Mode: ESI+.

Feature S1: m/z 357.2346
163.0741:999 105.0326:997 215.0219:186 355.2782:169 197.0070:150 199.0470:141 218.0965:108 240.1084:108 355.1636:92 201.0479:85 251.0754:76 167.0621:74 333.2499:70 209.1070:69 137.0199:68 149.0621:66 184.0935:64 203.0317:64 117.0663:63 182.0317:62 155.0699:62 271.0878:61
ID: By mass alone: 155.0699 C8H11O3+. RT = 3.7 min

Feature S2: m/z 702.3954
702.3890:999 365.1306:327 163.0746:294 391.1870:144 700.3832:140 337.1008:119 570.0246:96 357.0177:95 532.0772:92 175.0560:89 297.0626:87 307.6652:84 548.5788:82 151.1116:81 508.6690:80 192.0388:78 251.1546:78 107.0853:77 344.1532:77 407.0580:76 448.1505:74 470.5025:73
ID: By mass alone: 151.1116 C10H15O+, 107.0853 C8H11+. RT = 3.7 min

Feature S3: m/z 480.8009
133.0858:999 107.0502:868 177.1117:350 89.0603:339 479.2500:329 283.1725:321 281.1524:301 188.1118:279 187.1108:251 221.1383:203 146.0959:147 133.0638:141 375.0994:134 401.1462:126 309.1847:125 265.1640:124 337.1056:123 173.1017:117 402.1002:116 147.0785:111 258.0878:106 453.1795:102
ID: By mass alone: 146.0959 C10H12N+, 133.0858 C6H13O3+, 89.0603 C4H9O2+. Possible markers: 133.0858 (polyethylene glycol unit), 89.0603 (polyethylene glycol unit). RT = 4.0 min

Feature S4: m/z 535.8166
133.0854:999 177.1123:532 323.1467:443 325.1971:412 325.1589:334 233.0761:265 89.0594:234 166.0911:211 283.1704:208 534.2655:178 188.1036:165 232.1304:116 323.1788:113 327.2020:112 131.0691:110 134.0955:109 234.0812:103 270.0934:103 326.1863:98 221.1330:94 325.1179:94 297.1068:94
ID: By mass alone: 134.0955 C9H12N+, 89.0594 C4H9O2+. Possible markers: 89.0594 (polyethylene glycol unit). RT = 4.1 min

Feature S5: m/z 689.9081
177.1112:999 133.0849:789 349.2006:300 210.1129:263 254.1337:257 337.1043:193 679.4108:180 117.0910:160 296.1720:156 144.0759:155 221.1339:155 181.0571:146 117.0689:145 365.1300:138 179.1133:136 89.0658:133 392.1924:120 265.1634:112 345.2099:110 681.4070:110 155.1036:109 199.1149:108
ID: By mass alone: 144.0759 C5H10N3O2+, 117.0910 C6H13O2+, 117.0689 C9H9+. RT = 4.3 min

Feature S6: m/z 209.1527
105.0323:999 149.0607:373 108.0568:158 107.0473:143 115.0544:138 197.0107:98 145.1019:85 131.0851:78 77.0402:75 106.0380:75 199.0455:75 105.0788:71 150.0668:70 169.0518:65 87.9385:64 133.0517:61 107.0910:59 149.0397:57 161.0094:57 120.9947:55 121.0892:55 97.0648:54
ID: Tentative composition C13H21O2+. (p = 0.73). RT = 4.3 min.
Assigned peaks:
97.0648 = C6H9O+
105.0323 = C7H5O+
108.0568 = C7H8O+•
131.0851 = C10H11+ loss of C3H10O2

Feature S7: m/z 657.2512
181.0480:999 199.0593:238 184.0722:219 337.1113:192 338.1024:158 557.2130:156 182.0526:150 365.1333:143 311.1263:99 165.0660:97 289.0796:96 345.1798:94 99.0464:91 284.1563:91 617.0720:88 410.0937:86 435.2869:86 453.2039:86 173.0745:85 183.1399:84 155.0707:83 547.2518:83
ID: Tentative composition C34H41O13+. This scan alone may not settle the call. RT = 4.5 min

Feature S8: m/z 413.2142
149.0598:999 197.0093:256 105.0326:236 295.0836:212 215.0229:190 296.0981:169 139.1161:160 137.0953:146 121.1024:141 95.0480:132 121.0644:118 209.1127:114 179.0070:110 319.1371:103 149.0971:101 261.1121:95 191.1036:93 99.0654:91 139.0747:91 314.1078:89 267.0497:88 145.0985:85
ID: By mass alone: 121.0644 C8H9O+, 99.0654 C3H7N4+. RT = 4.8 min

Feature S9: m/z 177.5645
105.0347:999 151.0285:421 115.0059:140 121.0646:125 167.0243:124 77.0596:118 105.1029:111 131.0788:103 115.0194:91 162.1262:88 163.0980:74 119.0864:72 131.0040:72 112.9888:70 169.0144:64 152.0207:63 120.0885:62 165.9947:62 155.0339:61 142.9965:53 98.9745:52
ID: No confident match or formula. RT = 4.8 min

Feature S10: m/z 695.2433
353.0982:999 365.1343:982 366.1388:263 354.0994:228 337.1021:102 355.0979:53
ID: Ranked ion formulas (unconfirmed): C35H39N2O13+ 0.08. RT = 5.5 min

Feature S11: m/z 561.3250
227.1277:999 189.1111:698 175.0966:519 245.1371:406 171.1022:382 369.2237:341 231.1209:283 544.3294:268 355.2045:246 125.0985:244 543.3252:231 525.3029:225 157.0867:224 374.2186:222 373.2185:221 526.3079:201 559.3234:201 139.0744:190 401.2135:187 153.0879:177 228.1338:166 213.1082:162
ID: Tentative composition C28H49O11+. This scan alone may not settle the call. RT = 5.8 min

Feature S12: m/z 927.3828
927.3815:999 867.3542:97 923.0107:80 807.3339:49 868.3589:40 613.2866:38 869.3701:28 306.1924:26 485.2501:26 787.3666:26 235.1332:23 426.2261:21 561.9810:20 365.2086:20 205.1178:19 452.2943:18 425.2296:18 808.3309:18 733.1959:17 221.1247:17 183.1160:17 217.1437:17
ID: Not annotated. RT = 6.0 min

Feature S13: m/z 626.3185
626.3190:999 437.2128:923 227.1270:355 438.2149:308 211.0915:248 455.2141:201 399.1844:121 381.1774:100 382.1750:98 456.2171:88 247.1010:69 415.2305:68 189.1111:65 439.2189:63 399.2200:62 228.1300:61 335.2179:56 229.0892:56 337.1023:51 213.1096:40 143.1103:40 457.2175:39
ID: Tentative composition C30H50NaO12+. RT = 6.1 min

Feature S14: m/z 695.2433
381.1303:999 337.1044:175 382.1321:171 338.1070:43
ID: Ranked ion formulas (unconfirmed): C35H39N2O13+ 0.09. RT = 6.2 min

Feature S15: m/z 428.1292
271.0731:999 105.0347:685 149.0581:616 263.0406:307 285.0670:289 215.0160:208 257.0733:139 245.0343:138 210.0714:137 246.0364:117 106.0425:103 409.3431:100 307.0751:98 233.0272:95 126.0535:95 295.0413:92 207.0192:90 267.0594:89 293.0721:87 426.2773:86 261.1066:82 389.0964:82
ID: Ranked ion formulas (unconfirmed): C18H26N3O5S2+ 0.26. RT = 6.5 min

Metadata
Organism: Homo sapiens
Mass spectrometer: maXis
Study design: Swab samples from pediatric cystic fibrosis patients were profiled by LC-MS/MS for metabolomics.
This injection: clinical group: pediatric cystic fibrosis; method: maXis LC-MS/MS
Title: Pediatric CF samples
